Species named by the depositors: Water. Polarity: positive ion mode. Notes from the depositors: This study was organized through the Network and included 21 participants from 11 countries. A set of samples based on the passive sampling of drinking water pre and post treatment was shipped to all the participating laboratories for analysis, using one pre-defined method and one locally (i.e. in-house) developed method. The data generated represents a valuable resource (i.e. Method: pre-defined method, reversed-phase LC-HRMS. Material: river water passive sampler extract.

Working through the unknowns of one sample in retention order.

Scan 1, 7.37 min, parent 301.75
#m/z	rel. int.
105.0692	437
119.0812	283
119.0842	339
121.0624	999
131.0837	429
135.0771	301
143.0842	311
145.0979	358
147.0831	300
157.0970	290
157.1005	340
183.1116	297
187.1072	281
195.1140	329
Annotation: No confident match or formula.

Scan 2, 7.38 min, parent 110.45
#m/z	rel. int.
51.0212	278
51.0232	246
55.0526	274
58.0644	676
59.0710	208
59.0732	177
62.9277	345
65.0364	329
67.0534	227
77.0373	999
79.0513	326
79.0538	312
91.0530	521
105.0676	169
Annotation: Not annotated.

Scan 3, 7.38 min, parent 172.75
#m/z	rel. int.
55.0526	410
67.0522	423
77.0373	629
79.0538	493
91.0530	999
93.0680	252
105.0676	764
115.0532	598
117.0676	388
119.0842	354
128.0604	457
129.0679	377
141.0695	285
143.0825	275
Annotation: No confident match or formula.

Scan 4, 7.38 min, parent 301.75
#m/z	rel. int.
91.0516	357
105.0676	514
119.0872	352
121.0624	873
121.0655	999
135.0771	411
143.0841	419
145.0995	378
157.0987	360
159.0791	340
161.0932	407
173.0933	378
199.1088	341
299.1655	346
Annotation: Unassigned.

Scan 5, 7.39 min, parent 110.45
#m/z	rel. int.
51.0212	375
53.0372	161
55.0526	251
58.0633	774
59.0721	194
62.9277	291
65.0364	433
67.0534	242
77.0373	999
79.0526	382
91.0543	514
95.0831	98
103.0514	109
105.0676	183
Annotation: Unassigned.

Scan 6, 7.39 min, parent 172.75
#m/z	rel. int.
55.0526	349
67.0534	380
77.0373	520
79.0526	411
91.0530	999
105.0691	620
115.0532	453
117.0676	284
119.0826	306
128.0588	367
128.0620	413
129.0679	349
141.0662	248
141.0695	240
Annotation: No confident match or formula.

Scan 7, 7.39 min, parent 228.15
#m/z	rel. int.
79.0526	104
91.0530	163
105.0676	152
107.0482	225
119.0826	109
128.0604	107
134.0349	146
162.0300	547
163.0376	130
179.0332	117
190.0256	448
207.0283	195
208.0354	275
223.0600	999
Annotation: No confident match or formula.

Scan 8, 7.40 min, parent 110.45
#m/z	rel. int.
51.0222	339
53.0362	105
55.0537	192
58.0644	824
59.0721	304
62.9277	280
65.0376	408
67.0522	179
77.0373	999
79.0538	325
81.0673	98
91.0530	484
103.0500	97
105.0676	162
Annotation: Unassigned.

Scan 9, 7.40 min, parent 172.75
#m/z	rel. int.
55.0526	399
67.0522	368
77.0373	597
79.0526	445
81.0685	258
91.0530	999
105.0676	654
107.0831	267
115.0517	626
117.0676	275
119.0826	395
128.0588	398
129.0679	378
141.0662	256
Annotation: Unassigned.

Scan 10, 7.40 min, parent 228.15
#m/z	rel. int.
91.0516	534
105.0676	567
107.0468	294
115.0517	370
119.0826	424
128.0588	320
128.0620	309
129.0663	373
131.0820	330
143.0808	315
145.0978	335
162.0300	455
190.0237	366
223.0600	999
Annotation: Not annotated.

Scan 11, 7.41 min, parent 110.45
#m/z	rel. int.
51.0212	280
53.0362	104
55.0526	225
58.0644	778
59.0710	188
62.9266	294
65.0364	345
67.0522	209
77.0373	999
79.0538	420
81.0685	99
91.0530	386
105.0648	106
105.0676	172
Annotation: Unassigned.

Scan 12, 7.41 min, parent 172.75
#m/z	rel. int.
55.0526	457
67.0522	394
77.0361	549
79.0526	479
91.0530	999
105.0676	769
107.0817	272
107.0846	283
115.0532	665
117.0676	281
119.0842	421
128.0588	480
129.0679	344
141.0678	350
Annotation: Unknown.

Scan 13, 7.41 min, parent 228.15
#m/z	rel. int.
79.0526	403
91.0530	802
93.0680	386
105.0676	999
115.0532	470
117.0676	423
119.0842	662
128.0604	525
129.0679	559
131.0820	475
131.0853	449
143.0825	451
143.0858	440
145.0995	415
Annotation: Low-mass fragments fit 143.0858 C11H11+, 131.0853 C10H11+.

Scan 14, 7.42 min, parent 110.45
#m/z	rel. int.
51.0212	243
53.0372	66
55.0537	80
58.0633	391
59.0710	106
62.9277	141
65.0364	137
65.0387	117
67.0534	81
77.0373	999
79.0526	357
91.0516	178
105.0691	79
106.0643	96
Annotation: No annotation.

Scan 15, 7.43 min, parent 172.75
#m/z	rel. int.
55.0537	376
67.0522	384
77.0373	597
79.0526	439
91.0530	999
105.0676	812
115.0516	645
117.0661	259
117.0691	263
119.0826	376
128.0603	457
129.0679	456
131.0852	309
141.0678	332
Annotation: No annotation.
